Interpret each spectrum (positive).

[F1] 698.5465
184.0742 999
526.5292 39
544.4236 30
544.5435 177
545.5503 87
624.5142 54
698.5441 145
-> Likely inorganic or metal-containing ion. Confidence 0.80. It comes off at 7.7 min.

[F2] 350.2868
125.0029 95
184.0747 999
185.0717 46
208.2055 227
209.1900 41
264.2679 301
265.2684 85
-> Ranked ion formulas (unconfirmed): C18H40NO5+ (score 0.09, explains 45%). It comes off at 7.7 min.

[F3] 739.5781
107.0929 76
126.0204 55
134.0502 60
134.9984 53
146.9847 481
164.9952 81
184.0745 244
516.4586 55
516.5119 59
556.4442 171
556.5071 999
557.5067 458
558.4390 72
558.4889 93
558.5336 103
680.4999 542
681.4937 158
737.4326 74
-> Likely formula C40H81N2O6P ([M+Na]+, ion C40H81N2NaO6P+). Confidence 0.90. It comes off at 7.9 min.
Fragment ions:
- 681.4937 = C36H71N2NaO6P+ (loss of C4H10)
- 680.4999 = C37H72NNaO6P+ (loss of C3H9N)
- 558.4889 = C34H65NNaO3+
- 516.4586 = C30H63NO3P+
- 146.9847 = C4H4O4P+

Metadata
Source given for the study: animalia
MS platform: maXis
Preparation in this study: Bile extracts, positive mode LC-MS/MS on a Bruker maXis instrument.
Material: bile
Method: positive mode LC-MS/MS, maXis
Study: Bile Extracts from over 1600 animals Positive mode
Tags: Bile Acids, Animals, Bile Salts
